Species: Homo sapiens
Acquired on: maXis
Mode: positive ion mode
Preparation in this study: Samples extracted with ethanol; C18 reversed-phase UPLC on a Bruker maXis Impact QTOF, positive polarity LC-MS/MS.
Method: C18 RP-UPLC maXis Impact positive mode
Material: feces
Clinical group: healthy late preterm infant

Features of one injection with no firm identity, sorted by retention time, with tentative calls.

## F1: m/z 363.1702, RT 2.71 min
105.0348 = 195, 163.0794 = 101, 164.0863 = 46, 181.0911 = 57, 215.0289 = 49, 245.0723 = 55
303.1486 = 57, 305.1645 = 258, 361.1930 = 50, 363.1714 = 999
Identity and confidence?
Tentative formulas, best first: C14H27N4O5S+ (83% of fragment height). Neutral losses: C2H4O2 to 303.1486.

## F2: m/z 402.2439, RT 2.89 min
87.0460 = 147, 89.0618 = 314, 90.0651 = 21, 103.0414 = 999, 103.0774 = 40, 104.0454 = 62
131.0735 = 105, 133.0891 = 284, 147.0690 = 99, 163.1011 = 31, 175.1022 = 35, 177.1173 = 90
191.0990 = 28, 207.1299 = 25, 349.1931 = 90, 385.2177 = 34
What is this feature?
Tentative formulas, best first: C19H36N3O4S+ (100% of fragment height). By mass alone: 89.0618 C4H9O2+, 87.0460 C4H7O2+.

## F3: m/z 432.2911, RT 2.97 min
87.0464 = 30, 89.0615 = 594, 90.0658 = 30, 107.0734 = 25, 133.0894 = 999, 134.0928 = 61
175.1008 = 23, 177.1174 = 418, 178.1207 = 48, 195.1278 = 23, 221.1454 = 52, 231.0597 = 24
249.0708 = 31, 265.1700 = 22, 327.2116 = 42, 371.2348 = 35, 415.2643 = 192 <C24H35N2O4+>, 416.2688 = 50
Annotation?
Best ion formula, uncertain: C24H38N3O4+. A better scan would help confirm this. (p = 0.60)

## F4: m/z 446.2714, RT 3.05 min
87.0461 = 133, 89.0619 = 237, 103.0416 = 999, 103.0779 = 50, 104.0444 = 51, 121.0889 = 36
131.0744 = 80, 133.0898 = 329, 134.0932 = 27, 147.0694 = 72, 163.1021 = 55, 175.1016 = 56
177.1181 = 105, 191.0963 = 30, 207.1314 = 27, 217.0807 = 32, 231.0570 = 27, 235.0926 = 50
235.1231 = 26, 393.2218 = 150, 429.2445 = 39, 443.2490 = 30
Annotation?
By mass alone: 89.0619 C4H9O2+, 87.0461 C4H7O2+.

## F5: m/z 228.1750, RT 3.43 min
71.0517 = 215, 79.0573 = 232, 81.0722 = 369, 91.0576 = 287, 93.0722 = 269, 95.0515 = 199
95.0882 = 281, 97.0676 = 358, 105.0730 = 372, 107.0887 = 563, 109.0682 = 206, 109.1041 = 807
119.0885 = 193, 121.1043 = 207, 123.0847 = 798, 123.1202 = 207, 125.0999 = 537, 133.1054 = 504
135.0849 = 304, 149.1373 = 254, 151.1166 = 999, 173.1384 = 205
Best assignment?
No annotation.

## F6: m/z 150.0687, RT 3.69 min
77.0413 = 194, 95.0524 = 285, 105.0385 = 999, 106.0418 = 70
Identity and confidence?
Tentative formulas, best first: C4H12N3OS+ (73% of fragment height).

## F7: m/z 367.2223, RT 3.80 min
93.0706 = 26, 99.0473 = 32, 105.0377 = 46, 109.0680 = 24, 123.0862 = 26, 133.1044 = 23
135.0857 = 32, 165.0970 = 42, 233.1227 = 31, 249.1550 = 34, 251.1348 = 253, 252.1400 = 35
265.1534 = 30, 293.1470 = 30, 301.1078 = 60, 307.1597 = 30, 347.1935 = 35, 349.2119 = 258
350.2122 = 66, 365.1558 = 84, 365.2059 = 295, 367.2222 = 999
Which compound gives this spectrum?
Neutral losses: H2O to 349.2119. By mass alone: 93.0706 C7H9+.

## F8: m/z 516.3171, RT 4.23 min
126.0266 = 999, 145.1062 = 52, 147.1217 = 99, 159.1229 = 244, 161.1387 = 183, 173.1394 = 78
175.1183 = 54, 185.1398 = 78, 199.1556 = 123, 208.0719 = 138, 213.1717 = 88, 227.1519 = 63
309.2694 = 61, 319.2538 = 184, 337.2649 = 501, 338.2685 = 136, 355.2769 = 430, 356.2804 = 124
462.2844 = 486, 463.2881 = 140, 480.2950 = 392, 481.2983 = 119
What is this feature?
Neutral losses: 2 H2O to 480.2950, 3 H2O to 462.2844.
